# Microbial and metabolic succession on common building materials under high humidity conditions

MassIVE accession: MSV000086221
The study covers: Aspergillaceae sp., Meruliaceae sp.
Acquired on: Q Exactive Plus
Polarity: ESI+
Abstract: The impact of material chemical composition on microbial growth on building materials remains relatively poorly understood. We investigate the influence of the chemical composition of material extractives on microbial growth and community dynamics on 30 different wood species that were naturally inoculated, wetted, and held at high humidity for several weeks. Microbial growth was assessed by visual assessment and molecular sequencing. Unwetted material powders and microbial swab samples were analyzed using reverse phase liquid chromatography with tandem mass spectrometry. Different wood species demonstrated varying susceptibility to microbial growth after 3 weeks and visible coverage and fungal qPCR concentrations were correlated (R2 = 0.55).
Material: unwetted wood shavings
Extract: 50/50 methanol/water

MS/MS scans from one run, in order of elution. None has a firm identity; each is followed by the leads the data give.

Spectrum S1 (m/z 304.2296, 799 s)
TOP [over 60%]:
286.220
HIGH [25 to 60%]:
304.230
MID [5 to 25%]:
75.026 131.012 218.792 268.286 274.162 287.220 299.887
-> Tentative composition C16H34NO2S+. A better scan would help confirm this.
Peak assignments: 75.026 C3H7S+ | 286.220 C16H32NOS+ | 304.230 C16H34NO2S+ precursor
Ranked candidates for C16H33NO2S [M+H]+: 4-[[methyl(9-sulfanylnonyl)amino]methyl]oxan-4-ol, CN(CCCCCCCCCS)CC1(O)CCOCC1: 27% | not listed: 73%

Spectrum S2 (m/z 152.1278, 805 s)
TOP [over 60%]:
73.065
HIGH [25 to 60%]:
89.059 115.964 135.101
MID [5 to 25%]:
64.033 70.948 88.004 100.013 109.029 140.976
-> Likely 2-(2-Ethoxyethoxy)ethanol, CCOCCOCCO (C6H14O3, [M+NH4]+). Class: Organooxygen compounds.
Peak assignments: 73.065 C4H9O+ (*CCOCC) | 89.059 C4H9O2+ | 135.101 C6H15O3+
Ranked candidates for C6H14O3 [M+NH4]+: 2-(2-Ethoxyethoxy)ethanol, CCOCCOCCO: 75% | 1-ethoxy-2-ethylperoxyethane, CCOCCOOCC: 4% | not listed: 21%

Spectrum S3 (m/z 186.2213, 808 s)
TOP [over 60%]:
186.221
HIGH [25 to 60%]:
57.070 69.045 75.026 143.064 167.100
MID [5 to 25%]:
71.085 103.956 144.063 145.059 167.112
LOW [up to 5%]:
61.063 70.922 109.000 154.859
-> Tentative composition C12H28N+. A better scan would help confirm this. Some main peaks are unassigned, so the spectrum may be mixed.

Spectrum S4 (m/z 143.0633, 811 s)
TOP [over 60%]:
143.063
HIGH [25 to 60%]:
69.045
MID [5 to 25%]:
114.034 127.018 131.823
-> Likely formula C6H10N2S ([M+H]+, ion C6H11N2S+).

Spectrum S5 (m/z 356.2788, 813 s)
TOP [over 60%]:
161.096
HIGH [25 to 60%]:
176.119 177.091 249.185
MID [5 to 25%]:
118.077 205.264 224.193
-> [M+NH4]+ of C20H34O4; best candidate, uncertain: 1,4-bis(2-tert-butylperoxypropan-2-yl)benzene, CC(C)(C)OOC(C)(C)c1ccc(C(C)(C)OOC(C)(C)C)cc1.
Peak assignments: 161.096 C11H13O+ | 176.119 C12H16O+• | 177.091 C11H13O2+
Ranked candidates for C20H34O4 [M+NH4]+: 1,4-bis(2-tert-butylperoxypropan-2-yl)benzene, CC(C)(C)OOC(C)(C)c1ccc(C(C)(C)OOC(C)(C)C)cc1: 56% | not listed: 44%

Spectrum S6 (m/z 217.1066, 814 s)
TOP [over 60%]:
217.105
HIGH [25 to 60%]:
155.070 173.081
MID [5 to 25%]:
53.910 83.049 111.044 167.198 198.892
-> Formula candidates: C10H17O5+ 0.78. The first would be C10H16O5 as [M+H]+. If C10H17O5+: main product ions: 173.081 C8H13O4+, 155.070 C8H11O3+, 111.044 C6H7O2+, 83.049 C5H7O+. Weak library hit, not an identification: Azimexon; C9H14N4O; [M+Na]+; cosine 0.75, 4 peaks.

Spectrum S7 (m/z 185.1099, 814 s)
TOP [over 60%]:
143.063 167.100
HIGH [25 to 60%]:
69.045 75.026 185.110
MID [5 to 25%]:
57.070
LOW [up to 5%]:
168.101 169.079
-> Mass differences fit H2O to 167.100, C3H6 to 143.063. Small ions: 69.045 C3H5N2+, 57.070 C4H9+. Formula: undetermined. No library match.

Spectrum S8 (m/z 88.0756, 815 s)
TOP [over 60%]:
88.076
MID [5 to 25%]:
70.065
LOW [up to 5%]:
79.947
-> Likely formula C4H9NO ([M+H]+, ion C4H10NO+). A better scan would help confirm this.
Peak assignments: 70.065 C4H8N+ | 88.076 C4H10NO+ precursor
Ranked candidates for C4H9NO [M+H]+: Isobutyramide, CC(C)C(N)=O: 14% | 2-(1-Aziridinyl)ethanol, OCCN1CC1: 4% | pyrrolidin-3-ol, OC1CCNC1: 3% | not listed: 79%
